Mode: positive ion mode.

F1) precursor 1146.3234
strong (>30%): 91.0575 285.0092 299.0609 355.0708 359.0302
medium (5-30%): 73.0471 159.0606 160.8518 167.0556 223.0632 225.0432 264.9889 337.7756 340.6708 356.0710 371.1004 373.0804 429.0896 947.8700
Likely siloxane background ion. Confidence 0.95. RT = 7.0 min

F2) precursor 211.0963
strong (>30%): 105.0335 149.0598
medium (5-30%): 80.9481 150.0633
[M+H]+ of C11H14O4; a weak lead is 2-(2-Hydroxyethoxy)ethyl benzoate, O=C(OCCOCCO)c1ccccc1 or something close to it. Class: Benzene and substituted derivatives. Confidence 0.52. RT = 9.0 min.
Chance of each structure for C11H14O4 [M+H]+: 2-(2-Hydroxyethoxy)ethyl benzoate, O=C(OCCOCCO)c1ccccc1 (0.44); none of these (0.56)
Fragment ions: 149.0598: C9H9O2+; 105.0335: C7H5O+

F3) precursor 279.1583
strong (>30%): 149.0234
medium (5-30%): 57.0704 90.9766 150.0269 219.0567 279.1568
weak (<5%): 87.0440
[M+H]+ of C16H22O4; probably Dibutyl phthalate, CCCCOC(=O)c1ccccc1C(=O)OCCCC or a near isomer. Class: Benzene and substituted derivatives. Confidence 0.80. RT = 5.3 min.
Chance of each structure for C16H22O4 [M+H]+: Dibutyl phthalate, CCCCOC(=O)c1ccccc1C(=O)OCCCC (0.80); Diisobutyl phthalate, CC(C)COC(=O)c1ccccc1C(=O)OCC(C)C (0.06); none of these (0.14)
Fragment ions: 279.1568: C16H23O4+ precursor; 149.0234: C8H5O3+; 87.0440: C4H7O2+; 57.0704: C4H9+

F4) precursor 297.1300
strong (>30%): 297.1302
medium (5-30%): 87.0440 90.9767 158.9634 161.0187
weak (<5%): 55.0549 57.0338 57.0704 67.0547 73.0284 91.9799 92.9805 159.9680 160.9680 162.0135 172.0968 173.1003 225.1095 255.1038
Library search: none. No formula scored well. By mass alone: 87.0440 C4H7O2+, 73.0284 C3H5O2+, 67.0547 C5H7+, 57.0704 C4H9+, 57.0338 C3H5O+, 55.0549 C4H7+. RT = 7.2 min

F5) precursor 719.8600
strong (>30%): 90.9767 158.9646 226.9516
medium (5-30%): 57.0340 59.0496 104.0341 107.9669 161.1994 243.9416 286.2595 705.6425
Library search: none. No formula scored well. By mass alone: 104.0341 C3H6NO3+, 59.0496 C3H7O+, 57.0340 C3H5O+. RT = 7.2 min

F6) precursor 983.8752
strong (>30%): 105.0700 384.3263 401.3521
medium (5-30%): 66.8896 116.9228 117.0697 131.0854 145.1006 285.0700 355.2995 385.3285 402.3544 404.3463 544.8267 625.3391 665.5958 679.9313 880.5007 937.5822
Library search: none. No formula scored well. By mass alone: 145.1006 C11H13+, 131.0854 C10H11+, 117.0697 C9H9+, 105.0700 C8H9+. RT = 5.9 min

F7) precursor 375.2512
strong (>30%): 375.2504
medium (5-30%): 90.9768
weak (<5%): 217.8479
Best ion formula, uncertain: C23H35O4+. May be an in-source fragment. RT = 4.5 min

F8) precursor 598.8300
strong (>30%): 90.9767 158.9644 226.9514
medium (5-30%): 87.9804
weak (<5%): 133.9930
Likely inorganic or metal-containing ion. Confidence 0.80. RT = 6.7 min

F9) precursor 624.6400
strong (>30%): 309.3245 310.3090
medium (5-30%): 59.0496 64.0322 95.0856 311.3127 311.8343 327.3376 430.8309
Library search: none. No formula scored well. By mass alone: 95.0856 C7H11+, 59.0496 C3H7O+. RT = 5.8 min

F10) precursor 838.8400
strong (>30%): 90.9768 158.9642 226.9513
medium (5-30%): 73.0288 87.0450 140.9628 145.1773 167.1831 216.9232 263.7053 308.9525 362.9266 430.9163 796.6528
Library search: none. No formula scored well. By mass alone: 87.0450 C4H7O2+, 73.0288 C3H5O2+. RT = 5.0 min

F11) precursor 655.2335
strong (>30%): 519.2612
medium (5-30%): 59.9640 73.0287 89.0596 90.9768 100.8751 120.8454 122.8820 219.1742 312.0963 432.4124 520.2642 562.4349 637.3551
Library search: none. Tentative formulas, best first: C32H40NaO13+ (score 0.09, explains 57%). By mass alone: 89.0596 C4H9O2+, 73.0287 C3H5O2+. RT = 5.3 min

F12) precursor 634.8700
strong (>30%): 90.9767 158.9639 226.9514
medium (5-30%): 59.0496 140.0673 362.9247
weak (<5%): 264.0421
Likely inorganic or metal-containing ion. Confidence 0.80. RT = 5.2 min

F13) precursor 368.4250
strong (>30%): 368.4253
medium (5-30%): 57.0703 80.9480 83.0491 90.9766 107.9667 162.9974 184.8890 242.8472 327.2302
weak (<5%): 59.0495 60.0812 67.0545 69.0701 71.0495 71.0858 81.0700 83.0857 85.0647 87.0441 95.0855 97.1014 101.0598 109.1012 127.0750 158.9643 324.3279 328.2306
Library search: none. No formula scored well. By mass alone: 109.1012 C8H13+, 97.1014 C7H13+, 95.0855 C7H11+, 87.0441 C4H7O2+, 83.0857 C6H11+, 81.0700 C6H9+, 71.0858 C5H11+, 69.0701 C5H9+, 67.0545 C5H7+, 60.0812 C3H10N+, 59.0495 C3H7O+, 57.0703 C4H9+. RT = 5.3 min

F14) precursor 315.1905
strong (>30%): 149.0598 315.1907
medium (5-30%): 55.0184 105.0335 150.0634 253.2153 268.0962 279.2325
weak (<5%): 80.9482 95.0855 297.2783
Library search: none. Tentative formulas, best first: C15H27N2O5+ (score 0.11, explains 69%). By mass alone: 55.0184 C3H3O+. RT = 5.2 min

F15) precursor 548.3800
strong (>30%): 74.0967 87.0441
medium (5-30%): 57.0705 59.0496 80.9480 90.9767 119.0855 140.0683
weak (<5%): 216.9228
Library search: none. No formula scored well. By mass alone: 119.0855 C9H11+, 87.0441 C4H7O2+, 74.0967 C4H12N+, 59.0496 C3H7O+, 57.0705 C4H9+. RT = 5.2 min

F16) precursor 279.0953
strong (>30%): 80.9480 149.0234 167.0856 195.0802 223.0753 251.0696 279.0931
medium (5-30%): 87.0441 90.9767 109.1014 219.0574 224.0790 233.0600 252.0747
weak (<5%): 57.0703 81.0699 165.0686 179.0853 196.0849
Best ion formula, uncertain: C18H16OP+. This scan alone may not settle the call. Some main peaks are unassigned, so the spectrum may be mixed. RT = 4.0 min

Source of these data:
Acquired on: Q Exactive
Method: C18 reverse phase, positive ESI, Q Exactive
Run type: blank
